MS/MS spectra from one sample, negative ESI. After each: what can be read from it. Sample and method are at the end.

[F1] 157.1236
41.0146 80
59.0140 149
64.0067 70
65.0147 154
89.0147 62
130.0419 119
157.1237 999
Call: Likely formula C9H18O2 ([M-H]-, ion C9H17O2-). The spectrum may be mixed. It comes off at 89 s. CE 77.

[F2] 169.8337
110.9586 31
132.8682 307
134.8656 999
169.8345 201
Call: Reads as inorganic or metal-containing ion. A better scan would help confirm this. Confidence 0.78. It comes off at 99 s. CE 77.

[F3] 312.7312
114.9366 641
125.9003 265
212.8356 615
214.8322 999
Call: Reads as inorganic or metal-containing ion. Confidence 0.80. It comes off at 101 s. CE 77.

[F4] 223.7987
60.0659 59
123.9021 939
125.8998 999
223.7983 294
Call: Reads as inorganic or metal-containing ion. A better scan would help confirm this. Confidence 0.78. It comes off at 104 s. CE 77.

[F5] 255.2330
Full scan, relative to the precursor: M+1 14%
183.1396 17 C11H19O2- (C5H12 lost)
184.8053 16
255.2331 999 C16H31O2- (precursor)
Call: Composition C16H31O2-; not identified further. A better scan would help confirm this. Confidence 0.92. It comes off at 110 s. CE 77.
Ranked candidates for C16H32O2 [M-H]-: Palmitic acid, CCCCCCCCCCCCCCCC(=O)O (30%); none of these (70%)

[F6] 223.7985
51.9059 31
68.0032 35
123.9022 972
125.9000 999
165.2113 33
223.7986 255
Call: Reads as inorganic or metal-containing ion. Confidence 0.65. It comes off at 101 s. CE 77.

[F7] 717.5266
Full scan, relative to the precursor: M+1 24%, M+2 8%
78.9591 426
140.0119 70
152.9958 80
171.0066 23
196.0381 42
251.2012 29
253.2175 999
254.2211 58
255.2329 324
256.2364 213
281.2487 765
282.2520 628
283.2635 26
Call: A weak lead: PE 34:1, C39H76NO8P, [M-H]-. The selected precursor is its M+1 isotope peak. Confidence 0.51. It comes off at 89 s. CE 77.

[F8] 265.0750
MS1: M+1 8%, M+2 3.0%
59.0138 999 C2H3O2-
78.1026 51
79.9576 112
96.9602 330 HO4S-
163.8055 54
187.9482 56
Call: Likely formula C10H18O6S ([M-H]-, ion C10H17O6S-). A better scan would help confirm this. Confidence 0.72. It comes off at 100 s. CE 77.

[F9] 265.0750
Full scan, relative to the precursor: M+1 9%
59.0140 298 C2H3O2-
72.0078 30
79.9574 325
95.9523 44
96.9602 999 HO4S-
167.0598 32
Call: Tentative composition C10H17O6S-. Confidence 0.72. It comes off at 94 s. CE 77.

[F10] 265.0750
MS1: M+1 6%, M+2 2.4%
59.0139 297 C2H3O2-
63.0289 25
66.0097 33
79.9575 305
95.9526 66
96.9602 999 HO4S-
104.0673 28
247.0165 30
Call: Tentative composition C10H17O6S-. Confidence 0.72. It comes off at 90 s. CE 77.

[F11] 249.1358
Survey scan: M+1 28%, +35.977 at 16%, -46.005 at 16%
52.9445 337
80.9276 312
136.9405 300
169.0983 999 C8H13N2O2- (C4H4N2 lost)
Call: Tentative composition C12H17N4O2-. A better scan would help confirm this. Confidence 0.70. It comes off at 102 s. CE 77.

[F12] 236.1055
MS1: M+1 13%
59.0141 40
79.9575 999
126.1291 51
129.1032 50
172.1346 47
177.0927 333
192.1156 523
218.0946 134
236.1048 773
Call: Neutral losses: H2O to 218.0946, CO2 to 192.1156. Formula: undetermined. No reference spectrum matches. It comes off at 94 s. CE 77.

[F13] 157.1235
53.9041 125
59.0139 940 C2H3O2- (C7H14 lost)
157.1238 999 C9H17O2- (precursor)
Call: Likely formula C9H18O2 ([M-H]-, ion C9H17O2-). A better scan would help confirm this. Confidence 0.92. The spectrum may be mixed. It comes off at 109 s. CE 77.
Ranked candidates for C9H18O2 [M-H]-: Heptyl acetate, CCCCCCCOC(C)=O (17%); 3,5,5-trimethyl-hexanoic acid, CC(CC(=O)O)CC(C)(C)C (6%); none of these (77%)

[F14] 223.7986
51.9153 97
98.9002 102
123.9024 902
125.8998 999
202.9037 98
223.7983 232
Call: Reads as inorganic or metal-containing ion. Confidence 0.65. It comes off at 108 s. CE 77.

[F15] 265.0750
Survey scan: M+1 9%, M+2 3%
59.0139 999 C2H3O2-
79.9576 217
96.9603 582 HO4S-
122.0343 79
Call: Tentative composition C10H17O6S-. A better scan would help confirm this. Confidence 0.89. It comes off at 107 s. CE 77.

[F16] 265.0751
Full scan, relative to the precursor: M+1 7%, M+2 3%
59.0139 999 C2H3O2-
77.0443 63
79.9575 128
96.9602 518 HO4S-
103.8819 61
Call: Tentative composition C10H17O6S-. A better scan would help confirm this. Confidence 0.89. It comes off at 104 s. CE 77.

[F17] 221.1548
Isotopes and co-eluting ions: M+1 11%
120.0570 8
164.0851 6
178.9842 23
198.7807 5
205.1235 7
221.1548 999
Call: Composition C14H21O2-; not identified further. May be an in-source fragment. It comes off at 91 s. CE 77.

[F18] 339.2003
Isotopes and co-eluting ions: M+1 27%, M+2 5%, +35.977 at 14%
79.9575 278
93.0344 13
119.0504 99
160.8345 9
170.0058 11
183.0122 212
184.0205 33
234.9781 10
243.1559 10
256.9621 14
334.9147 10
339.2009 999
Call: Likely calcium adduct ion: CaC13H35N2O3S-. Confidence 0.50. It comes off at 91 s. CE 77.

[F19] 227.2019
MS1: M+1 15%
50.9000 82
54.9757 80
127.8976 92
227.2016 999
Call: Tentative composition C14H27O2-. May be an in-source fragment. It comes off at 106 s. CE 77.

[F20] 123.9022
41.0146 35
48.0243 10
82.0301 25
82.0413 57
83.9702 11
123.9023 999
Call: Formula: undetermined. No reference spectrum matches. It comes off at 99 s. CE 77.

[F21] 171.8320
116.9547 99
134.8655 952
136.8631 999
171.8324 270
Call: Reads as inorganic or metal-containing ion. A better scan would help confirm this. Confidence 0.78. It comes off at 107 s. CE 77.

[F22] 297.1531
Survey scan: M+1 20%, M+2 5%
79.9574 284
111.0007 19
119.0505 105 C8H7O-
183.0124 261 C8H7O3S-
184.0199 47 C8H8O3S-•
297.1536 999 C16H25O3S- (precursor)
Call: Tentatively 4-decan-3-ylbenzenesulfonic acid, CCCCCCCC(CC)c1ccc(S(=O)(=O)O)cc1 or a related isomer (C16H26O3S, [M-H]-). Class: Benzene and substituted derivatives. Confidence 0.51. It comes off at 91 s. CE 77.
Ranked candidates for C16H26O3S [M-H]-: 4-decan-3-ylbenzenesulfonic acid, CCCCCCCC(CC)c1ccc(S(=O)(=O)O)cc1 (26%); 4-decan-5-ylbenzenesulfonic acid, CCCCCC(CCCC)c1ccc(S(=O)(=O)O)cc1 (13%); C10-LAS, CCCCCCC(CCC)c1ccc(S(=O)(=O)O)cc1 (10%); 4-decan-2-ylbenzenesulfonic acid, CCCCCCCCC(C)c1ccc(S(=O)(=O)O)cc1 (9%); none of these (42%)

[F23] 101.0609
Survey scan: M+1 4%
59.0140 145 C2H3O2- (C3H6 lost)
65.0638 45
73.0297 209 C3H5O2- (C2H4 lost)
95.0308 50
101.0609 999 C5H9O2- (precursor)
Call: Likely formula C5H10O2 ([M-H]-, ion C5H9O2-). Confidence 0.89. It comes off at 102 s. CE 77.
Ranked candidates for C5H10O2 [M-H]-: 2-methylcyclobutane-1,1-diol, CC1CCC1(O)O (28%); Ethyl propionate, CCOC(=O)CC (6%); none of these (66%)

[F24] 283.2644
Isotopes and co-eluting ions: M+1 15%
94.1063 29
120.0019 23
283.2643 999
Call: Composition C18H35O2-; not identified further. A better scan would help confirm this. It comes off at 91 s. CE 77.

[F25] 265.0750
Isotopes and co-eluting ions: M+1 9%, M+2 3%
59.0139 999 C2H3O2-
79.9574 32
85.0296 59 C4H5O2-
96.9603 83 HO4S-
112.0918 26
Call: Likely formula C10H18O6S ([M-H]-, ion C10H17O6S-). A better scan would help confirm this. Confidence 0.72. It comes off at 97 s. CE 77.

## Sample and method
Organism: Escherichia coli
Acquired on: Thermo Orbitrap Exploris 240
Preparation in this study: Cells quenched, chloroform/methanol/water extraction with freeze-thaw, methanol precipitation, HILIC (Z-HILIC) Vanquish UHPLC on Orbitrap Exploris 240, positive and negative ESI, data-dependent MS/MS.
Strain: clinical isolate
Treatment: untreated growth control
Material: bacterial cell pellet
Time: 0 h
Project: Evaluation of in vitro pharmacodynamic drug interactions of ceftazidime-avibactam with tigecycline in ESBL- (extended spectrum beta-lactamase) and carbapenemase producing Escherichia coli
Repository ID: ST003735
